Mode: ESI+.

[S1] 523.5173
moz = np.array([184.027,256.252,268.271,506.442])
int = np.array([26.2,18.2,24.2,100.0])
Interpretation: Tentative composition C33H67N2O2+. A better scan would help confirm this. Much of the strong signal is not assigned to this ion. It comes off at 23.7 min.

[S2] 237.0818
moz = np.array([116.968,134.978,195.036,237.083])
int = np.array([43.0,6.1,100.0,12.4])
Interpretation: Reads as calcium adduct ion (CaC8H21O3S+). Confidence 0.93. It comes off at 23.8 min.

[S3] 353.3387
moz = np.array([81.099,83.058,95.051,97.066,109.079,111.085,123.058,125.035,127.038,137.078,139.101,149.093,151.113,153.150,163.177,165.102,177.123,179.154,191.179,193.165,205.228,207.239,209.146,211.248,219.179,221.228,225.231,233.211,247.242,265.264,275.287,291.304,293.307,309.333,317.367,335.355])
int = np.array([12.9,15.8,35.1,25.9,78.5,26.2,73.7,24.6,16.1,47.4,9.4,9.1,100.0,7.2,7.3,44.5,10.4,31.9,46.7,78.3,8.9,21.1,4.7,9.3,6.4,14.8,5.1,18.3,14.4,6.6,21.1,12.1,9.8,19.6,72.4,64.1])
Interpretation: Composition C23H45O2+; not identified further. A better scan would help confirm this. Much of the strong signal is not assigned to this ion. It comes off at 23.8 min.

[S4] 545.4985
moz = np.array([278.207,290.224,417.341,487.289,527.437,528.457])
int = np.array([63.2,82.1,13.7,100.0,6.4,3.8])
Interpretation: Tentative composition C33H66N2NaO2+. Another ion of the same compound would help confirm this. It comes off at 23.9 min.

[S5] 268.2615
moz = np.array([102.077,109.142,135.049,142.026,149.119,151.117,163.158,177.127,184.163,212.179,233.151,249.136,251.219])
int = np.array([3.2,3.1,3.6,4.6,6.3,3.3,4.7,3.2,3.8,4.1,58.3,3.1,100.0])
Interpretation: Tentative composition C17H34NO+. Possibly formed in the source. Much of the strong signal is not assigned to this ion. It comes off at 23.9 min.

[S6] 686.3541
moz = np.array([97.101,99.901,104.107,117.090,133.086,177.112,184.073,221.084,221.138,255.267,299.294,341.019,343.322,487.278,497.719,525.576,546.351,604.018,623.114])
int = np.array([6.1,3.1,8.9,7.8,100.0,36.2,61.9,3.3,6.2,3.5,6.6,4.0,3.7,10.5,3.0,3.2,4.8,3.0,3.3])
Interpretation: Fragments with one fitting formula: 133.086 C6H13O3+, 104.107 C5H14NO+, 97.101 C7H13+. Often a marker: 133.086 (polyethylene glycol unit); isomers are possible. It comes off at 24.0 min.

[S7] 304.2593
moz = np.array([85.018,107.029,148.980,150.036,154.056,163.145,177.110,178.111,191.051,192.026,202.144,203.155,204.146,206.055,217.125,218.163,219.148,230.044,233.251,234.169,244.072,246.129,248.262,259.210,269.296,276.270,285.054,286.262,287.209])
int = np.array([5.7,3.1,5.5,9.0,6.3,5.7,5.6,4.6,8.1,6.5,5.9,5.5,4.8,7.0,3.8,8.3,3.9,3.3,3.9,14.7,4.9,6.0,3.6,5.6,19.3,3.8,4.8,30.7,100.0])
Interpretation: Composition C18H35NNaO+; not identified further. Another ion of the same compound would help confirm this. Much of the strong signal is not assigned to this ion. It comes off at 24.2 min.

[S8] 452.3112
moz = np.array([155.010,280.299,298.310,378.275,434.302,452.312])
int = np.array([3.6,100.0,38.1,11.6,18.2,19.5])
ann = ["","C19H38N+","C19H40NO+","C19H41NO4P+ (loss of C3H6O2)","C22H45NO5P+ (loss of H2O)","precursor"]
Interpretation: Tentatively the lipid LPE O-17:1 (C22H46NO6P, [M+H]+). Confidence 0.64. It comes off at 24.2 min.

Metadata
Source: Homo sapiens
Mass spectrometer: LTQ Orbitrap Velos
This injection: treatment: MERS-CoV delta16 mutant infection; material: Calu-3 2B4 cells; time: 3 hours; method: lipidomics, positive mode
Dataset: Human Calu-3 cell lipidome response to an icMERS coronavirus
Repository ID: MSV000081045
